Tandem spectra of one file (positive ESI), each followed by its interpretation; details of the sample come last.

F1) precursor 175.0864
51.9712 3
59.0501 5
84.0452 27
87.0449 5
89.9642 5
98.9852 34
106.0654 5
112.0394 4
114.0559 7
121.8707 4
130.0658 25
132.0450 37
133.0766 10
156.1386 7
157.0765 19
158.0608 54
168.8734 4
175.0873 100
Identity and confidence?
Low-mass fragments fit 157.0765 C10H9N2+, 133.0766 C8H9N2+, 130.0658 C9H8N+, 114.0559 C5H8NO2+, 106.0654 C7H8N+, 84.0452 C4H6NO+, 59.0501 C3H7O+. Possible markers: 130.0658 (indole methylene), 84.0452 (glutamate or glutamine fragment). RT 187 s.

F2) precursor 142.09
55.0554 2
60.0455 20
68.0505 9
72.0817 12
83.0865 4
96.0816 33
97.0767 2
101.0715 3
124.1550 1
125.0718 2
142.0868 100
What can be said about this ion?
Unassigned. RT 183 s.

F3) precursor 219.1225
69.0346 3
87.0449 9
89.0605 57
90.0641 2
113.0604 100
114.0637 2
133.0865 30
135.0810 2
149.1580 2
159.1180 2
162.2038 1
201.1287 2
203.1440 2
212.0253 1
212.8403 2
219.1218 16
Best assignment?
Low-mass fragments fit 133.0865 C6H13O3+, 113.0604 C6H9O2+, 89.0605 C4H9O2+, 87.0449 C4H7O2+. Possible markers: 133.0865 (polyethylene glycol unit), 89.0605 (polyethylene glycol unit). RT 185 s.

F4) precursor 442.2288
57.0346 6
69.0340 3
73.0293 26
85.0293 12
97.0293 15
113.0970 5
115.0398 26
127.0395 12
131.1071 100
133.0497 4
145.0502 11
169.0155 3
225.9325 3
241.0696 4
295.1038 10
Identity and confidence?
Low-mass fragments fit 131.1071 C7H15O2+, 127.0395 C6H7O3+, 115.0398 C5H7O3+, 97.0293 C5H5O2+, 85.0293 C4H5O2+, 73.0293 C3H5O2+. RT 184 s.

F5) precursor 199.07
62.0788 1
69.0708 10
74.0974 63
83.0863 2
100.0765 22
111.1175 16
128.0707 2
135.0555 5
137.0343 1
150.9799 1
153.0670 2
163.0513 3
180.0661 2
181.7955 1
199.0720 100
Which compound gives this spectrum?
Low-mass fragments fit 100.0765 C5H10NO+, 74.0974 C4H12N+. RT 186 s.

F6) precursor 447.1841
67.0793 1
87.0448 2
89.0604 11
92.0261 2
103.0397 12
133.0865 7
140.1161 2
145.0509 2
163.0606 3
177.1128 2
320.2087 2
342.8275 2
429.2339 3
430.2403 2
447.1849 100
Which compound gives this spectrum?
Low-mass fragments fit 133.0865 C6H13O3+, 103.0397 C4H7O3+, 89.0604 C4H9O2+, 87.0448 C4H7O2+. Possible markers: 133.0865 (polyethylene glycol unit), 89.0604 (polyethylene glycol unit). RT 183 s.

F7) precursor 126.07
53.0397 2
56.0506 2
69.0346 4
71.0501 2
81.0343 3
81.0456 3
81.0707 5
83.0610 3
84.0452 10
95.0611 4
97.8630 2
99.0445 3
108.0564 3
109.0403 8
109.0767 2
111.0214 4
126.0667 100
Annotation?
Low-mass fragments fit 81.0707 C6H9+, 81.0343 C5H5O+, 71.0501 C4H7O+. RT 184 s.

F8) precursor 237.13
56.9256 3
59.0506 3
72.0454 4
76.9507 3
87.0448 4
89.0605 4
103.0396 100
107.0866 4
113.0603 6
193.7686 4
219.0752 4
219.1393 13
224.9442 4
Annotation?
Unknown. RT 183 s.

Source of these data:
Organism: Geodermatophilaceae_bacterium
MS platform: Q Exactive
Preparation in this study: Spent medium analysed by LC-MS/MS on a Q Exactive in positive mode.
Sample metadata: method: Q Exactive, positive mode, LC-MS/MS; strain: URHB0062; material: spent medium; treatment: bacterial isolate incubation in plant exudates
Project: Avena isolates exudates uptake
